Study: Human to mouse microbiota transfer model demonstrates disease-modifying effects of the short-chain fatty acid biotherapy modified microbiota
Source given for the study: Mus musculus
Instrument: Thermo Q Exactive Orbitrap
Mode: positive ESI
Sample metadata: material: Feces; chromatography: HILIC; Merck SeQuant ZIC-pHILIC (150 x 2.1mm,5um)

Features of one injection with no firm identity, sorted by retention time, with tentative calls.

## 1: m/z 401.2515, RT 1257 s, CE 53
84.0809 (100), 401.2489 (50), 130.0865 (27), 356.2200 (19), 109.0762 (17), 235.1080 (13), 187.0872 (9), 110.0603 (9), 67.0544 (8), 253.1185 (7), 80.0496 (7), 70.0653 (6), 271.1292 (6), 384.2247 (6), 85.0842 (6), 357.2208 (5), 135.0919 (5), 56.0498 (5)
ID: Formula candidates: C17H33N6O5+ (80% of fragment height). If right, neutral C17H32N6O5, [M+H]+. Under C17H33N6O5+: main product ions: 384.2247 C17H30N5O5+, 271.1292 C12H19N2O5+, 253.1185 C12H17N2O4+, 187.0872 C11H11N2O+, 135.0919 C8H11N2+, 130.0865 C6H12NO2+, 110.0603 C6H8NO+, 109.0762 C6H9N2+, 84.0809 C5H10N+, 80.0496 C5H6N+, 70.0653 C4H8N+, 67.0544 C5H7+, 56.0498 C3H6N+. The spectrum may be mixed.

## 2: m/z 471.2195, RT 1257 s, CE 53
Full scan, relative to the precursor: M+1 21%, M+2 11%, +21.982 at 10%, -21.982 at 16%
453.3444 (100), 84.0809 (53, C5H10N+), 100.1122 (41, C6H14N+), 454.3475 (38), 471.2149 (30, C18H35N2O12+ (precursor)), 210.1495 (29, C12H20NO2+), 159.1132 (27, C7H15N2O2+), 209.1654 (25, C12H21N2O+), 98.0966 (21, C6H12N+), 142.0867 (14, C7H12NO2+), 70.0653 (14, C4H8N+), 55.0545 (11, C4H7+), 435.3347 (10), 128.0709 (10, C6H10NO2+), 226.1918 (7), 455.3503 (7), 130.0862 (7, C6H12NO2+), 326.2799 (6)
ID: Tentative composition C18H35N2O12+. This spectrum alone may not be enough to confirm it. Estimated probability 0.82.
Candidates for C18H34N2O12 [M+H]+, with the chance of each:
- NC(CCCCNCC(=O)C(O)C(OC1OC(CO)C(O)C(O)C1O)C(O)CO)C(=O)O: 0.08
- NC(CCCCNCC1(O)OCC(O)C(OC2OC(CO)C(O)C(O)C2O)C1O)C(=O)O: 0.07
- NCCCCC(NCC1(O)OCC(O)C(OC2OC(CO)C(O)C(O)C2O)C1O)C(=O)O: 0.04
- none of these: 0.81

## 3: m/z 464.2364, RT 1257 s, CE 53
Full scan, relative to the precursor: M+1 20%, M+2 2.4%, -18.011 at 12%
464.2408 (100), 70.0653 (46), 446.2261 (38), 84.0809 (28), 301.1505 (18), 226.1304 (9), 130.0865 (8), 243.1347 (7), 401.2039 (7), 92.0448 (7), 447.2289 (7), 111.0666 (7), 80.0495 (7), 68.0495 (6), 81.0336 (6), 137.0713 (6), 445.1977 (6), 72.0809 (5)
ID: Precursor loses H2O to 446.2261. By mass alone: 137.0713 C7H9N2O+, 130.0865 C6H12NO2+, 111.0666 C4H7N4+, 84.0809 C5H10N+, 81.0336 C5H5O+, 80.0495 C5H6N+, 72.0809 C4H10N+, 70.0653 C4H8N+, 68.0495 C4H6N+. Possible markers: 84.0809 (lysine or pipecolate immonium), 70.0653 (proline immonium). Formula candidates: C18H34N5O9+ (88% of fragment height).

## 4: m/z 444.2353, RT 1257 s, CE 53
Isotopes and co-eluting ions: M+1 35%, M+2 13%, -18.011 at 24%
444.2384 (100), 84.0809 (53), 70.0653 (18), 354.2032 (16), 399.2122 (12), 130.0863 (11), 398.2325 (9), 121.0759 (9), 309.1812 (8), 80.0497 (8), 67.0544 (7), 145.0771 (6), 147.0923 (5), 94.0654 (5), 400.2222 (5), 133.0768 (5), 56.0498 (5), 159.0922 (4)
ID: Formula candidates: C20H34N3O8+ (90% of fragment height). If right, neutral C20H33N3O8, [M+H]+. Under C20H34N3O8+: assigned ions: 399.2122 C19H31N2O7+, 354.2032 C17H28N3O5+, 309.1812 C16H25N2O4+, 159.0922 C10H11N2+, 147.0923 C9H11N2+, 145.0771 C9H9N2+, 133.0768 C8H9N2+, 130.0863 C6H12NO2+, 121.0759 C7H9N2+, 94.0654 C6H8N+, 84.0809 C5H10N+, 80.0497 C5H6N+, 70.0653 C4H8N+, 67.0544 C5H7+, 56.0498 C3H6N+.

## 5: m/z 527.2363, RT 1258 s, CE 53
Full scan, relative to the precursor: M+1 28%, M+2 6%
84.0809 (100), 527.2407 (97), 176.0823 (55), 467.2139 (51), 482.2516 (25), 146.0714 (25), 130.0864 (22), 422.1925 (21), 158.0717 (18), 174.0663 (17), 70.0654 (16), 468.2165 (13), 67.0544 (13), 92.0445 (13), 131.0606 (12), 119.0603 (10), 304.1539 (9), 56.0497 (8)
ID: Precursor loses C2H4O2 to 467.2139. By mass alone: 158.0717 C9H8N3+, 146.0714 C8H8N3+, 131.0606 C8H7N2+, 130.0864 C6H12NO2+, 119.0603 C7H7N2+, 84.0809 C5H10N+, 70.0654 C4H8N+, 67.0544 C5H7+, 56.0497 C3H6N+. Possible markers: 84.0809 (lysine or pipecolate immonium), 70.0654 (proline immonium). Formula candidates: C23H35N4O10+ (80% of fragment height).

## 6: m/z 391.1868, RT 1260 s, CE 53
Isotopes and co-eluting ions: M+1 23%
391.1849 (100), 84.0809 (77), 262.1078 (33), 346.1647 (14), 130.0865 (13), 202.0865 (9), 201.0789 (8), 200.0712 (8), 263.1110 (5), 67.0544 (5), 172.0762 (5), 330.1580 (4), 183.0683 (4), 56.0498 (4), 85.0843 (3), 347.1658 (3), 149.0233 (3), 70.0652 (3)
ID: Precursor loses CH3NO to 346.1647. Formula candidates: C20H27N2O6+ (89% of fragment height). If right, neutral C20H26N2O6, [M+H]+. Under C20H27N2O6+: assigned ions: 346.1647 C19H24NO5+, 262.1078 C14H16NO4+, 202.0865 C12H12NO2+, 200.0712 C12H10NO2+, 172.0762 C11H10NO+, 130.0865 C6H12NO2+, 84.0809 C5H10N+, 67.0544 C5H7+, 56.0498 C3H6N+.

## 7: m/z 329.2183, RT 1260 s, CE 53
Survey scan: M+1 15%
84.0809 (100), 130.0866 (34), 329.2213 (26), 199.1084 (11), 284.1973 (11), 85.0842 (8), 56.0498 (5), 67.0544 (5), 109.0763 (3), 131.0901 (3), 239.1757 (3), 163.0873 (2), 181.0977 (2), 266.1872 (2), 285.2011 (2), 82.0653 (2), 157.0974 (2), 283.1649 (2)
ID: Precursor loses CH3NO to 284.1973. By mass alone: 130.0866 C6H12NO2+, 84.0809 C5H10N+, 67.0544 C5H7+, 56.0498 C3H6N+. Possible markers: 84.0809 (lysine or pipecolate immonium). Formula candidates: C15H29N4O4+ (88% of fragment height).

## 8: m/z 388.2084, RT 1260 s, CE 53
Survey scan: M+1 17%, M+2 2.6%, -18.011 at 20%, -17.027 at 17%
84.0809 (100, C5H10N+), 388.2083 (76, C17H30N3O7+ (precursor)), 130.0865 (36, C6H12NO2+), 259.1292 (13, C11H19N2O5+), 85.0842 (6), 56.0498 (5, C3H6N+), 67.0544 (5, C5H7+), 70.0653 (4), 343.1868 (3), 210.1499 (3), 299.1602 (2), 260.1331 (2), 109.0765 (2), 131.0900 (2), 121.0762 (2), 241.1152 (2), 205.0976 (2), 108.0687 (2)
ID: Tentative composition C17H30N3O7+. Likely class: Carboxylic acids and derivatives. Estimated probability 0.59.

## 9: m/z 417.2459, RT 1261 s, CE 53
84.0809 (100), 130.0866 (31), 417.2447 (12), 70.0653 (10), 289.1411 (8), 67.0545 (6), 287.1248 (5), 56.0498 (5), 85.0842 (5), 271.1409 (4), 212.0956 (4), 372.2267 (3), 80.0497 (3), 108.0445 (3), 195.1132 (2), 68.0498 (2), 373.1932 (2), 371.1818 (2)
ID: By mass alone: 130.0866 C6H12NO2+, 84.0809 C5H10N+, 70.0653 C4H8N+, 67.0545 C5H7+. Possible markers: 84.0809 (lysine or pipecolate immonium). The spectrum may be mixed.

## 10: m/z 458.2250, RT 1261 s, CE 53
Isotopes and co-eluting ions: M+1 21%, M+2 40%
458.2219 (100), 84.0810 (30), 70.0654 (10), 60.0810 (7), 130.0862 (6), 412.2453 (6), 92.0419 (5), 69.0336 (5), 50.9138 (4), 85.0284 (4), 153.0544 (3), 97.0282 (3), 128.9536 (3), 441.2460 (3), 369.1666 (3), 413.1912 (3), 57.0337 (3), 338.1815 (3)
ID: By mass alone: 153.0544 C8H9O3+, 130.0862 C6H12NO2+, 97.0282 C5H5O2+, 85.0284 C4H5O2+, 84.0810 C5H10N+, 70.0654 C4H8N+, 69.0336 C4H5O+, 60.0810 C3H10N+, 57.0337 C3H5O+. Possible markers: 84.0810 (lysine or pipecolate immonium), 70.0654 (proline immonium). Formula candidates: C18H36NO12+ (69% of fragment height).

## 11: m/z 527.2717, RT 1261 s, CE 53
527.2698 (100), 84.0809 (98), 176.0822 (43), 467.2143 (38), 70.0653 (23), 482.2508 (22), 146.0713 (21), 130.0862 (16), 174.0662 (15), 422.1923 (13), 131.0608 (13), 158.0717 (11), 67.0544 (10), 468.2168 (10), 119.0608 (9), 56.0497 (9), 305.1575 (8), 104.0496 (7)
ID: Formula candidates: C24H39N4O9+ (89% of fragment height). If right, neutral C24H38N4O9, [M+H]+. Under C24H39N4O9+: fragments: 482.2508 C23H36N3O8+, 467.2143 C21H31N4O8+, 422.1923 C20H28N3O7+, 176.0822 C9H10N3O+, 174.0662 C9H8N3O+, 158.0717 C9H8N3+, 146.0713 C8H8N3+, 131.0608 C8H7N2+, 130.0862 C6H12NO2+, 119.0608 C7H7N2+, 104.0496 C7H6N+, 84.0809 C5H10N+, 70.0653 C4H8N+, 67.0544 C5H7+, 56.0497 C3H6N+. The spectrum may be mixed.

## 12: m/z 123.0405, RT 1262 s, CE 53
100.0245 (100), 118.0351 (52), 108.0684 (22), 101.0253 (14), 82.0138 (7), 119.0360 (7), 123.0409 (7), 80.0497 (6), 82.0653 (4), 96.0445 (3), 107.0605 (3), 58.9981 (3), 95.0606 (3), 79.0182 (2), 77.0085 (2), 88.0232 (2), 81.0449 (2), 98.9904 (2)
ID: Probably not a sample metabolite as such: magnesium adduct ion, MgC4H7N2O+. Estimated probability 0.89. The spectrum may be mixed.

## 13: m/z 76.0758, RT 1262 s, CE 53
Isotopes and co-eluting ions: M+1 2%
58.0654 (100, C3H8N+), 76.0758 (10, C3H10NO+ (precursor)), 53.0026 (4), 59.0688 (4), 59.0496 (2), 59.0733 (1)
ID: C3H10NO+; most likely C3H9NO as [M+H]+. No structure assigned. Likely class: Organonitrogen compounds. Estimated probability 0.98.
Candidates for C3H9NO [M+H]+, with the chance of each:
- 1-Amino-2-propanol, CC(O)CN: 0.39
- 3-Amino-1-propanol, NCCCO: 0.10
- Alaninol, CC(N)CO: 0.05
- none of these: 0.46

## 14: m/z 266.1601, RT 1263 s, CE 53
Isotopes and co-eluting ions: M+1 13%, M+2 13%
266.1604 (100, C11H24NO6+ (precursor)), 104.1072 (30, C5H14NO+), 84.0809 (23, C5H10N+), 60.0811 (11, C3H10N+), 122.0715 (10), 130.0866 (9, C6H12NO2+), 137.0714 (6), 109.0763 (5), 175.0873 (3), 73.0287 (3, C3H5O2+), 144.0481 (2), 69.0337 (2, C4H5O+), 85.0286 (2, C4H5O2+), 86.0602 (2, C4H8NO+), 104.0708 (2, C4H10NO2+), 58.0654 (2, C3H8N+), 110.0600 (2, C6H8NO+), 87.0442 (2, C4H7O2+)
ID: Tentative composition C11H24NO6+. This spectrum alone may not be enough to confirm it. Estimated probability 0.63.
Candidates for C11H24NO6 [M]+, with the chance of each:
- C[N+](C)(C)CCOC1OC(CO)C(O)C(O)C1O: 0.26
- C[N+](C)(C)CCOCC1OC(O)C(O)C(O)C1O: 0.03
- none of these: 0.71

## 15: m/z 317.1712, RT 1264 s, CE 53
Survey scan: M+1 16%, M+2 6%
317.1713 (100, C14H25N2O6+ (precursor)), 227.1395 (36, C11H19N2O3+), 108.0685 (13, C6H8N2+•), 123.0920 (9, C7H11N2+), 84.0810 (8, C5H10N+), 107.0606 (7, C6H7N2+), 70.0653 (6, C4H8N+), 137.1078 (5, C8H13N2+), 228.1431 (5), 80.0497 (4, C5H6N+), 121.0764 (3, C7H9N2+), 109.0768 (3, C6H9N2+), 133.0764 (3, C8H9N2+), 136.0999 (3), 130.0866 (3, C6H12NO2+), 95.0606 (2, C5H7N2+), 122.0848 (2), 167.1185 (2, C9H15N2O+)
ID: Tentative composition C14H25N2O6+. Estimated probability 0.50.

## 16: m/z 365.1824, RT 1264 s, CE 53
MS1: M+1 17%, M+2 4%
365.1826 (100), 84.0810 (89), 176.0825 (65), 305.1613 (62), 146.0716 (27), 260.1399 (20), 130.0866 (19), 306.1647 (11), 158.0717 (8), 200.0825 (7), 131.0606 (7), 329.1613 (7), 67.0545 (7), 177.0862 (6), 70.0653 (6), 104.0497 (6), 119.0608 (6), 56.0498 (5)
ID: Precursor loses C2H4O2 to 305.1613. Formula candidates: C17H25N4O5+ (87% of fragment height). If right, neutral C17H24N4O5, [M+H]+. Under C17H25N4O5+: assigned ions: 329.1613 C17H21N4O3+, 305.1613 C15H21N4O3+, 260.1399 C14H18N3O2+, 200.0825 C11H10N3O+, 176.0825 C9H10N3O+, 158.0717 C9H8N3+, 146.0716 C8H8N3+, 131.0606 C8H7N2+, 130.0866 C6H12NO2+, 119.0608 C7H7N2+, 104.0497 C7H6N+, 84.0810 C5H10N+, 70.0653 C4H8N+, 67.0545 C5H7+, 56.0498 C3H6N+.

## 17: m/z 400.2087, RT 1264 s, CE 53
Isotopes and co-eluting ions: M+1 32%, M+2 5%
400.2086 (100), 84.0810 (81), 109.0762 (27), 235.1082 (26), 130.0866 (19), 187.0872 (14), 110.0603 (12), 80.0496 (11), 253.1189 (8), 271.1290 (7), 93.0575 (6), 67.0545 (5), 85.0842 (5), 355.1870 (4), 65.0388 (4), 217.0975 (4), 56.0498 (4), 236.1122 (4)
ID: Formula candidates: C18H30N3O7+ (93% of fragment height). If right, neutral C18H29N3O7, [M+H]+. Under C18H30N3O7+: main product ions: 355.1870 C17H27N2O6+, 271.1290 C12H19N2O5+, 253.1189 C12H17N2O4+, 235.1082 C12H15N2O3+, 217.0975 C12H13N2O2+, 187.0872 C11H11N2O+, 130.0866 C6H12NO2+, 110.0603 C6H8NO+, 109.0762 C6H9N2+, 84.0810 C5H10N+, 80.0496 C5H6N+, 67.0545 C5H7+, 65.0388 C5H5+, 56.0498 C3H6N+.

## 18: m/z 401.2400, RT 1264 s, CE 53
84.0810 (100, C5H10N+), 109.0763 (34, C6H9N2+), 235.1081 (31), 130.0866 (24, C6H12NO2+), 187.0872 (16, C11H11N2O+), 110.0603 (15, C6H8NO+), 80.0496 (11, C5H6N+), 253.1187 (11, C12H17N2O4+), 93.0575 (8), 271.1292 (7, C12H19N2O5+), 67.0545 (7, C5H7+), 85.0843 (7), 384.2246 (7), 236.1117 (6), 217.0979 (5, C12H13N2O2+), 355.1867 (5, C17H27N2O6+), 151.0870 (5, C8H11N2O+), 65.0388 (5, C5H5+)
ID: Tentative composition C18H33N4O6+. Estimated probability 0.60. The spectrum may be mixed.

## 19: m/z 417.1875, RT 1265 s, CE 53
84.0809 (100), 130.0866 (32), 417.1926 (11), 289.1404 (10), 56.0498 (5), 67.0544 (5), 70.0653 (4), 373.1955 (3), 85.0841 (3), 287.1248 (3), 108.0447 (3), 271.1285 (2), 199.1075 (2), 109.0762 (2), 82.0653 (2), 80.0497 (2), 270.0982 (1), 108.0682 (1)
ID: Formula candidates: C18H29N2O9+ (92% of fragment height). If right, neutral C18H28N2O9, [M+H]+. Under C18H29N2O9+: assigned ions: 289.1404 C12H21N2O6+, 130.0866 C6H12NO2+, 84.0809 C5H10N+, 67.0544 C5H7+, 56.0498 C3H6N+. The spectrum may be mixed.

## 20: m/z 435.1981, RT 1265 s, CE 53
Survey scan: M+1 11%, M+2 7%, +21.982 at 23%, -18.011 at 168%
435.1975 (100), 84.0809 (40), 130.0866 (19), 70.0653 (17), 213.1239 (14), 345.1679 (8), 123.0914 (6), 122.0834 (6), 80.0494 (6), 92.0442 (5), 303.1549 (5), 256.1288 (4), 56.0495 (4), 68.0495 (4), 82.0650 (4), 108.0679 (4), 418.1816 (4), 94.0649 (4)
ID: Precursor loses C5H8O4 to 303.1549. By mass alone: 130.0866 C6H12NO2+, 123.0914 C7H11N2+, 94.0649 C6H8N+, 84.0809 C5H10N+, 82.0650 C5H8N+, 80.0494 C5H6N+, 70.0653 C4H8N+, 68.0495 C4H6N+, 56.0495 C3H6N+. Possible markers: 84.0809 (lysine or pipecolate immonium), 70.0653 (proline immonium).

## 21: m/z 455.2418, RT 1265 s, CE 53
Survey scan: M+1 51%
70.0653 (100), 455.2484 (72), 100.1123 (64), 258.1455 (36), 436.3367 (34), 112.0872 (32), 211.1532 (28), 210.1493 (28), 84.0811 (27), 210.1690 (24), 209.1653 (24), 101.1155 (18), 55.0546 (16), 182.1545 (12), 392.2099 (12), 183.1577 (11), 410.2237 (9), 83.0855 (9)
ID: By mass alone: 112.0872 C5H10N3+, 100.1123 C6H14N+, 84.0811 C5H10N+, 83.0855 C6H11+, 70.0653 C4H8N+, 55.0546 C4H7+. Possible markers: 84.0811 (lysine or pipecolate immonium), 70.0653 (proline immonium).

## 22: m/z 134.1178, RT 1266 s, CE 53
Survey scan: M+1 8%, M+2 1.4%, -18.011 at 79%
134.1178 (100, C6H16NO2+ (precursor)), 60.0811 (10, C3H10N+ protonated trimethylamine), 72.0810 (7, C4H10N+), 90.0916 (4, C4H12NO+), 58.0654 (4, C3H8N+ dimethyliminium), 70.0654 (3, C4H8N+), 116.0707 (2), 75.0442 (2, C3H7O2+), 57.0338 (2, C3H5O+), 98.0601 (1), 88.0758 (1, C4H10NO+), 110.0601 (1), 107.0491 (1), 74.0237 (1), 71.0493 (1, C4H7O+), 59.0494 (1, C3H7O+), 56.9650 (1), 56.0497 (1, C3H6N+)
ID: Likely 2,3-dihydroxypropyl(trimethyl)azanium, C[N+](C)(C)CC(O)CO (C6H16NO2, [M]+). Estimated probability 0.80.
Candidates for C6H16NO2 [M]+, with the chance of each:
- 2,3-dihydroxypropyl(trimethyl)azanium, C[N+](C)(C)CC(O)CO: 0.80
- none of these: 0.20

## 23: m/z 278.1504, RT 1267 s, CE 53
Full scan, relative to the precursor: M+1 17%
278.1505 (100, C14H20N3O3+ (precursor)), 84.0809 (78, C5H10N+), 149.0713 (46, C8H9N2O+), 233.1289 (25, C13H17N2O2+), 130.0866 (16, C6H12NO2+), 132.0685 (11, C8H8N2+•), 131.0607 (7, C8H7N2+), 67.0544 (6, C5H7+), 70.0653 (5, C4H8N+), 85.0842 (4), 150.0750 (4), 234.1322 (4), 86.0965 (3, C5H12N+), 56.0498 (3), 233.1631 (3), 119.0608 (2), 85.0649 (2), 104.0496 (2)
ID: C14H20N3O3+; most likely C14H19N3O3 as [M+H]+. No structure assigned. Estimated probability 0.73.

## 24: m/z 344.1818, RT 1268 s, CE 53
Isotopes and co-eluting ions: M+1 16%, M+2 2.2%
84.0809 (100, C5H10N+), 344.1824 (51, C15H26N3O6+ (precursor)), 130.0866 (40, C6H12NO2+), 215.1031 (6, C9H15N2O4+), 253.1551 (5, C13H21N2O3+), 56.0498 (5, C3H6N+), 85.0843 (4), 67.0545 (4), 137.0712 (3), 131.0902 (3), 70.0653 (2), 80.0496 (2), 123.0557 (2), 299.1610 (2), 95.0604 (2), 125.0713 (2), 254.1546 (1), 124.0638 (1)
ID: Tentative composition C15H26N3O6+. Estimated probability 0.51.

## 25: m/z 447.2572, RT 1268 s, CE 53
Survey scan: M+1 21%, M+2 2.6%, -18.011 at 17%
447.2570 (100, C18H35N6O7+ (precursor)), 402.2352 (20, C17H32N5O6+), 301.1512 (20, C12H21N4O5+), 70.0653 (18, C4H8N+), 84.0809 (8, C5H10N+), 186.0879 (8, C7H12N3O3+), 384.2249 (6, C17H30N5O5+), 357.2137 (5, C16H29N4O5+), 403.2375 (5), 287.1721 (4, C12H23N4O4+), 144.0812 (4, C10H10N+), 111.0668 (4, C4H7N4+), 256.1302 (3, C11H18N3O4+), 238.1189 (3, C11H16N3O3+), 302.1534 (3), 69.0337 (3, C4H5O+), 68.0496 (2, C4H6N+), 72.0809 (2, C4H10N+)
ID: Tentative composition C18H35N6O7+. This ion alone may not settle the call. Estimated probability 0.68.
